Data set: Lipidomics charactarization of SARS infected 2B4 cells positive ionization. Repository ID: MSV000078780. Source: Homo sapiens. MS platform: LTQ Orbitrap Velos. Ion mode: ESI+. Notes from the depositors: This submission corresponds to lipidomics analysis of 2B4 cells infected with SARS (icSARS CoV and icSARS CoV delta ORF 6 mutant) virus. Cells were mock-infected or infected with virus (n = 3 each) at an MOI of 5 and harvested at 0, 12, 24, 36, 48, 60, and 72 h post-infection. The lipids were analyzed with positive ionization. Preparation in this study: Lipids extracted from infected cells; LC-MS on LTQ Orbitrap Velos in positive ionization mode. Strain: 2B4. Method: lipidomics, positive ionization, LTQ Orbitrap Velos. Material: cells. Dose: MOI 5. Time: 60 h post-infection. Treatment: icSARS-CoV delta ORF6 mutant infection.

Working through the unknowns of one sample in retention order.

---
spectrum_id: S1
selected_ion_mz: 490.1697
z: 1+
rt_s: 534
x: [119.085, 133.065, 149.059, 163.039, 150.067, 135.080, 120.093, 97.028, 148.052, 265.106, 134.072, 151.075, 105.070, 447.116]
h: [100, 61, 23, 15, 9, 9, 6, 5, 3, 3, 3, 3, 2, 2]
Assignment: Tentative formulas, best first: C24H28NO10+ (100% of fragment height). If C24H28NO10+: main product ions: 163.039 C9H7O3+, 149.059 C9H9O2+, 135.080 C9H11O+, 133.065 C9H9O+, 119.085 C9H11+, 97.028 C5H5O2+.

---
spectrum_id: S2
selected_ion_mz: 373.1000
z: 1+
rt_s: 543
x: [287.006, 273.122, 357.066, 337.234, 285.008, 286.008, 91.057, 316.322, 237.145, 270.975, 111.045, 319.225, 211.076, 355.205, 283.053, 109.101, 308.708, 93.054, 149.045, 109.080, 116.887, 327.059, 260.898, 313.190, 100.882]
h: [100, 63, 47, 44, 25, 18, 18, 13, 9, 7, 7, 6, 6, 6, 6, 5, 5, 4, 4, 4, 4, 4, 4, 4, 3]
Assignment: By mass alone: 111.045 C6H7O2+, 109.101 C8H13+.

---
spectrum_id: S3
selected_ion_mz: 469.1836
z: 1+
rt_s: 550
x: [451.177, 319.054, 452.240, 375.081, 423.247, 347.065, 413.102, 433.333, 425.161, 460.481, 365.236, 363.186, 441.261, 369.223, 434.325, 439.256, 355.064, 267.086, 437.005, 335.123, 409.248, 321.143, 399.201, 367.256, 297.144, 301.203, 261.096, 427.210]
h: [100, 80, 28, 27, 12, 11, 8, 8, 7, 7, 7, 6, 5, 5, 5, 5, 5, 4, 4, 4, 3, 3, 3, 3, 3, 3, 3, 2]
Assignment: Ion formula probably C24H30NaO8+. This scan alone may not settle the call.

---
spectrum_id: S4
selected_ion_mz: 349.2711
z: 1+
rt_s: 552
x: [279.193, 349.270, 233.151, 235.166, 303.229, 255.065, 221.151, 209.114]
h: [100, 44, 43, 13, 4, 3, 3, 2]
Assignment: Tentative formulas, best first: C20H38NaO3+ (82% of fragment height).

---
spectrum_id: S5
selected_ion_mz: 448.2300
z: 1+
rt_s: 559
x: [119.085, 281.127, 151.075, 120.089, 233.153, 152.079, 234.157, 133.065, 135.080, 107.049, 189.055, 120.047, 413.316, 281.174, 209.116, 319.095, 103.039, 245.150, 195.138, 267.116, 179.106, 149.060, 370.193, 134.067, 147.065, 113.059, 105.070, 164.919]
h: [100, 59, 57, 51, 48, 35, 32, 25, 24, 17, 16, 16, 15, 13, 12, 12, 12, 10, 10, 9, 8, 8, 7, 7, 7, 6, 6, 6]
label: ["C9H11+", null, "C9H11O2+", null, "C15H21O2+", null, null, "C9H9O+", "C9H11O+", "C7H7O+", "C11H9O3+", null, null, "C16H25O4+ (loss of C8H9NO3)", null, null, "C4H7O3+", null, "C12H19O2+", null, "C11H15O2+", "C9H9O2+", null, null, "C6H11O4+", "C6H9O2+", "C8H9+", null]
Assignment: C24H34NO7+; most likely C24H30O7 as [M+NH4]+. No structure assigned. This scan alone may not settle the call.

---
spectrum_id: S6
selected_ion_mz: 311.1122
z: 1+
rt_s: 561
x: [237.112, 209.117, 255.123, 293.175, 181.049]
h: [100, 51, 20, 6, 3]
label: ["C13H17O4+ (loss of C2H2O3)", "C12H17O3+ (loss of C3H2O4)", "C13H19O5+ (loss of C2O2)", null, null]
Assignment: C15H19O7+; most likely C15H18O7 as [M+H]+. No structure assigned. This scan alone may not settle the call.

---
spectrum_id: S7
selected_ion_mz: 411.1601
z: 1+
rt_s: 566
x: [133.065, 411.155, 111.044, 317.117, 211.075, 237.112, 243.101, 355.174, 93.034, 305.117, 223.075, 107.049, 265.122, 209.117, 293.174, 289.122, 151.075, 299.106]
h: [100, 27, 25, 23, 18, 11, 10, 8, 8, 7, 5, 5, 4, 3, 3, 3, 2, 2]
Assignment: By mass alone: 93.034 C6H5O+. Tentative formulas, best first: C24H27O4S+ (93% of fragment height).

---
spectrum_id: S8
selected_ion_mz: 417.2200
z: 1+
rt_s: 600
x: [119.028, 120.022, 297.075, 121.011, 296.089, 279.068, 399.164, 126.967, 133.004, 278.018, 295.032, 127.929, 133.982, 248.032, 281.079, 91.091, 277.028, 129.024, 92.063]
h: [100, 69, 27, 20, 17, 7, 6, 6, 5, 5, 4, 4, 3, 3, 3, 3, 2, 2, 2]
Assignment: Ion formula probably C23H33N2O3S+. This scan alone may not settle the call.

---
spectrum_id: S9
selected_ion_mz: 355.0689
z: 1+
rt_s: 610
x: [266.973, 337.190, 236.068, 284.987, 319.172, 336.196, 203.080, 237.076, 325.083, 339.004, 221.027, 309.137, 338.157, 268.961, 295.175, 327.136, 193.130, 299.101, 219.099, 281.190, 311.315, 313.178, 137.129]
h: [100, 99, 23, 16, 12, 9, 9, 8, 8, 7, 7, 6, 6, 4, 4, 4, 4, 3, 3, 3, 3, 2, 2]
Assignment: Reads as siloxane background ion. This scan alone may not settle the call.

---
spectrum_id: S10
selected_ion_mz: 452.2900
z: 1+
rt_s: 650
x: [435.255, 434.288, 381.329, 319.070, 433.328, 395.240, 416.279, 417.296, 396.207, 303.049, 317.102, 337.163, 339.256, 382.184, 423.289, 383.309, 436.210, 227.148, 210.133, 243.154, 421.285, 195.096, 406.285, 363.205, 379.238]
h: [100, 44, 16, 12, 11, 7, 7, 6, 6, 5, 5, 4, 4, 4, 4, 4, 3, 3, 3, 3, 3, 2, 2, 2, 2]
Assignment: Ion formula probably C27H38N3O3+. This scan alone may not settle the call.

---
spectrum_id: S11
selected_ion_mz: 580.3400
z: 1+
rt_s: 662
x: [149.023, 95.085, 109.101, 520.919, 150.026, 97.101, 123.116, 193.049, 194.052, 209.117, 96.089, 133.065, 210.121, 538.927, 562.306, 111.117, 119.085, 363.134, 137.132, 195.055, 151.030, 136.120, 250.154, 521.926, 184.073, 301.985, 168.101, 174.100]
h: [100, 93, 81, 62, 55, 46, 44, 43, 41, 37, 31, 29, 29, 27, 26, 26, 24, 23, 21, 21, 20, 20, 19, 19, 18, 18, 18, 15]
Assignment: By mass alone: 137.132 C10H17+, 123.116 C9H15+, 119.085 C9H11+, 111.117 C8H15+, 109.101 C8H13+, 97.101 C7H13+, 95.085 C7H11+.

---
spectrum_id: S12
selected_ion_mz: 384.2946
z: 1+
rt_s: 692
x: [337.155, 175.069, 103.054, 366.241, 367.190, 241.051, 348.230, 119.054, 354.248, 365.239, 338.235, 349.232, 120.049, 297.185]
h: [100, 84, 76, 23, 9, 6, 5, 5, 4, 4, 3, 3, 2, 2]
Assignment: Composition C18H42NO7+; not identified further. This scan alone may not settle the call.

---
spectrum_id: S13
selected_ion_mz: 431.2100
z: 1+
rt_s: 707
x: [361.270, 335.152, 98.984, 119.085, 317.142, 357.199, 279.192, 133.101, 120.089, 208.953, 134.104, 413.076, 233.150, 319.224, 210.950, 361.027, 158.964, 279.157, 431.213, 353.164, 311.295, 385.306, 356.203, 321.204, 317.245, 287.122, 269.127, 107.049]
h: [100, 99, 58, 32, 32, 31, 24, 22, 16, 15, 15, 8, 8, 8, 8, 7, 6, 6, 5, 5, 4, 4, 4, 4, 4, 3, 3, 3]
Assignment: By mass alone: 133.101 C10H13+, 119.085 C9H11+.

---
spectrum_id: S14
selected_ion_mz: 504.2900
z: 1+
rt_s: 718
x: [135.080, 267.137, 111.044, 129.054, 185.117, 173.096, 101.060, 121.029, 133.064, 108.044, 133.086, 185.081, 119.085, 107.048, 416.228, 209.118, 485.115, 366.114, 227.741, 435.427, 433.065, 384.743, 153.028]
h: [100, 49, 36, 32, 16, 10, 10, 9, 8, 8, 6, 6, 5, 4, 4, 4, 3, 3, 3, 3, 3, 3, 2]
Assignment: By mass alone: 119.085 C9H11+. Tentative formulas, best first: C23H42N3O9+ (87% of fragment height).

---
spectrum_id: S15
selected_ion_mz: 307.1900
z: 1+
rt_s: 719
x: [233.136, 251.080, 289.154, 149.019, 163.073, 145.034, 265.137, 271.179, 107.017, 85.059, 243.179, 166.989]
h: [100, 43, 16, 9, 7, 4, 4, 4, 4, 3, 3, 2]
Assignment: Composition C18H27O4+; not identified further. This scan alone may not settle the call. Some main peaks are unassigned, so the spectrum may be mixed.
